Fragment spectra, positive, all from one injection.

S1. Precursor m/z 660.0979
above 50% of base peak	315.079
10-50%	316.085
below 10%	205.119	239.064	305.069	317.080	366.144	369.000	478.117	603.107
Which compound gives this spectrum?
Tentative formulas, best first: C30H23NNaO15+, score 0.19. Eluted at 0.4 min.

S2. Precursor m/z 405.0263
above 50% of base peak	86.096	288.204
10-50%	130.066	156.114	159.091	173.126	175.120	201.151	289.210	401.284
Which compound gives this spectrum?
By mass alone: 86.096 C5H12N+. Commonly read as 86.096 (leucine or isoleucine immonium), though other structures fit. Eluted at 2.4 min.

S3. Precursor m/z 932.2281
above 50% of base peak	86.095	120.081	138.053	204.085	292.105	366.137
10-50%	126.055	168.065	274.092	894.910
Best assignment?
By mass alone: 120.081 C8H10N+, 86.095 C5H12N+. Commonly read as 120.081 (phenylalanine immonium), 86.095 (leucine or isoleucine immonium), though other structures fit. Eluted at 3.6 min.

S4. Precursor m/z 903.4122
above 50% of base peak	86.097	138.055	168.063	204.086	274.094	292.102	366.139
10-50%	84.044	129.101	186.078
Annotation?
By mass alone: 86.097 C5H12N+. Commonly read as 86.097 (leucine or isoleucine immonium), though other structures fit. Eluted at 3.6 min.

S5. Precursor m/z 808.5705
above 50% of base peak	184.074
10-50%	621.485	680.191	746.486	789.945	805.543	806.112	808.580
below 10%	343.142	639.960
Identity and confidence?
Ion formula probably C42H83NO11P+. Class: Glycerophospholipids. Confidence 0.65. Eluted at 4.2 min.
Structure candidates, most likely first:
CCCCCCCCCCCCCCCC(=O)OCC(COP(=O)([O-])OCC[N+](C)(C)C)OC(=O)CCCCCCCC1OOC(CCCCCCCC)O1 as [M+H]+: 43%
CCCCCCCCCCCCCCCC(=O)OCC(COP(=O)(O)OCC[N+](C)(C)C)OC(=O)CCCCCCCC1OOOC1CCCCCCCC as [M]+: 5%
not listed: 52%
Peak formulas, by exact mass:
621.485 C34H70O7P+

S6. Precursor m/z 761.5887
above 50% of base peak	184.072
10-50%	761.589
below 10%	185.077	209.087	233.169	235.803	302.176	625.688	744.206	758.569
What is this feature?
Likely the lipid PC 34:1 (C42H82NO8P, [M+H]+). What was isolated is the M+1 isotope of that ion. Confidence 0.83. Eluted at 4.3 min.

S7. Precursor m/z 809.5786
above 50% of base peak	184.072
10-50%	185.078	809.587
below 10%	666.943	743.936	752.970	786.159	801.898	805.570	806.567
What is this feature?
Ion formula probably C45H82N2O8P+. Eluted at 4.3 min.

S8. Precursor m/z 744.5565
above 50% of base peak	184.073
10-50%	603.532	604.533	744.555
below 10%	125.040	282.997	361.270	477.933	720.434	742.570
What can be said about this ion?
Ion formula probably C41H79NO8P+. Confidence 0.90. Eluted at 4.8 min.
Peak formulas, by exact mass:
744.555 C41H79NO8P+ (precursor)
604.533 C38H70NO4+
603.532 C39H71O4+

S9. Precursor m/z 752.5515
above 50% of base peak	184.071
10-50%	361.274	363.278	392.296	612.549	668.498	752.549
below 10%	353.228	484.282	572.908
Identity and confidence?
Ion formula probably C43H79NO7P+. A better scan would help confirm this. Confidence 0.74. Eluted at 4.9 min.
Peak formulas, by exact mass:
668.498 C38H71NO6P+
484.282 C25H43NO6P+
361.274 C23H37O3+

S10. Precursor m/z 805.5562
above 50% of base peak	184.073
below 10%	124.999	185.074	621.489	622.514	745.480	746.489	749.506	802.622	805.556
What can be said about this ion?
Likely the lipid PC 38:7 (C46H78NO8P, [M+H]+). What was isolated is the M+1 isotope of that ion. Confidence 0.87. Eluted at 4.9 min.

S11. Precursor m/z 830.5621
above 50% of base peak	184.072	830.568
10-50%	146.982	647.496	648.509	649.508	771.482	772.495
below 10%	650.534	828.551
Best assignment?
Ion formula probably C46H82NNaO8P+. A better scan would help confirm this. Confidence 0.79. Eluted at 5.2 min.
Peak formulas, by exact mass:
830.568 C46H82NNaO8P+ (precursor)
772.495 C42H72NNaO8P+
146.982 C2H5NaO4P+

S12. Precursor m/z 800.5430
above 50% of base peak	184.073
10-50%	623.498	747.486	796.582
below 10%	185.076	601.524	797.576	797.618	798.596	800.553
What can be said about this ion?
Ion formula probably C43H79NO10P+. Confidence 0.59. Eluted at 5.6 min.
Peak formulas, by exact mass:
800.553 C43H79NO10P+ (precursor)
601.524 C39H69O4+

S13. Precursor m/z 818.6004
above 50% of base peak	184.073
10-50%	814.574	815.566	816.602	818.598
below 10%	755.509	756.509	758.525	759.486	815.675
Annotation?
A weak lead: PC O-40:7, C48H84NO7P, [M+H]+. Confidence 0.58. Eluted at 5.7 min.

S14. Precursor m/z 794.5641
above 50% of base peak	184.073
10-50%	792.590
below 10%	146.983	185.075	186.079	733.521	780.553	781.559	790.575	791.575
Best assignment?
Likely formula C45H80NO8P ([M+H]+, ion C45H81NO8P+). Confidence 0.77. Eluted at 5.8 min.

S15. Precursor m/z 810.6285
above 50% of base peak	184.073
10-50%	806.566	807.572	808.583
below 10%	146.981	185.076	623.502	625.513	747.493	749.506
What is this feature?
Ion formula probably C47H89NO7P+. A better scan would help confirm this. Confidence 0.84. Eluted at 6.0 min.
Peak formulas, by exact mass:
625.513 C34H74O7P+
623.502 C34H72O7P+

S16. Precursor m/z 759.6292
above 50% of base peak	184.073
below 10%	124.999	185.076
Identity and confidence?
Likely the lipid SM 38:1;O2 (C43H87N2O6P, [M+H]+). A better scan would help confirm this. Confidence 0.72. Eluted at 6.1 min.

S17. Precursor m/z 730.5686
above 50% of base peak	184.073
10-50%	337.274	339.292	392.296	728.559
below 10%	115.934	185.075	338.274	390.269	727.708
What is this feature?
Ion formula probably C41H81NO7P+. Eluted at 6.1 min.
Peak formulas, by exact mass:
337.274 C21H37O3+

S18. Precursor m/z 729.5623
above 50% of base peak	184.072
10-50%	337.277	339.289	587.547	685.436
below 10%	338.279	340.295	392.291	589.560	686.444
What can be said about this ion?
Likely the lipid PE O-36:3 (C41H78NO7P, [M+H]+). What was isolated is the M+1 isotope of that ion. Confidence 0.75. Eluted at 6.2 min.

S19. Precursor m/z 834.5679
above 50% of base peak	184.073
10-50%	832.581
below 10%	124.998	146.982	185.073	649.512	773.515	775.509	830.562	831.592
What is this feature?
Ion formula probably C45H82NNaO9P+. Another ion of the same compound would help confirm this. Confidence 0.72. Eluted at 6.2 min.
Peak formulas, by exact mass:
773.515 C43H75NaO8P+
146.982 C2H5NaO4P+

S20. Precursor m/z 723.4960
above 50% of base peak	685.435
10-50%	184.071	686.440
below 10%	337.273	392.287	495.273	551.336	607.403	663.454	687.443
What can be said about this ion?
Ion formula probably C39H73NaO8P+. Some main peaks are unassigned, so the spectrum may be mixed. Eluted at 6.3 min.

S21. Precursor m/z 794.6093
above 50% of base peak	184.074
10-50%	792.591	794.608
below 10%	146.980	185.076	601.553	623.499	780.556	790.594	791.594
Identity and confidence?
Ion formula probably C46H85NO7P+. Confidence 0.58. Eluted at 6.3 min.

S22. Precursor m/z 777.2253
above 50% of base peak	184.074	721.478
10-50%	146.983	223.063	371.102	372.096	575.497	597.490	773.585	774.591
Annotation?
Reads as siloxane background ion. A better scan would help confirm this. Confidence 0.74. Eluted at 6.4 min.

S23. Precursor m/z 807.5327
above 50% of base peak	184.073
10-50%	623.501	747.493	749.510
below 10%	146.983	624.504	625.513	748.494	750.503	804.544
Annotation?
Ion formula probably C45H77NO9P+. What was isolated is the M+1 isotope of that ion. Confidence 0.51. Eluted at 6.6 min.

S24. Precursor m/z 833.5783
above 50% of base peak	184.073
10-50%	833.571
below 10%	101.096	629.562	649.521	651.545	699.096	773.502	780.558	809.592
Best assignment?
Ion formula probably C47H82N2O8P+. Eluted at 6.8 min.
Peak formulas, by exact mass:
833.571 C47H82N2O8P+ (precursor)
780.558 C44H79NO8P+

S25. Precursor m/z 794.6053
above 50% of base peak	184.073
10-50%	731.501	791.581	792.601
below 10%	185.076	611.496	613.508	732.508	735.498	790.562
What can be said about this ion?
Likely formula C46H84NO7P ([M+H]+, ion C46H85NO7P+). Confidence 0.75. Eluted at 7.0 min.

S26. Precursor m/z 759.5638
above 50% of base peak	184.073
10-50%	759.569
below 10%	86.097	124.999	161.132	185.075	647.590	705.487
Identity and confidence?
Tentative formulas, best first: C41H80N2O8P+, score 0.12. Eluted at 7.4 min.

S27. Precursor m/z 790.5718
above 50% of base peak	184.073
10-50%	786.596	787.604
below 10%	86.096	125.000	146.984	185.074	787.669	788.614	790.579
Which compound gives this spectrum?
Ion formula probably C44H82NNaO7P+. Confidence 0.74. Eluted at 7.5 min.

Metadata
Source: Homo sapiens
MS platform: maXis
Preparation in this study: Blood plasma untargeted LC-MS/MS on a maXis qTOF, positive mode.
This injection: clinical group: before antibiotics; treatment: probe drugs (omeprazole, dextromethorphan, caffeine, midazolam); material: blood plasma; method: LC-MS/MS positive mode maXis; time: 030 min after dosing
Project: INN - Drug Metabolism Blood
Repository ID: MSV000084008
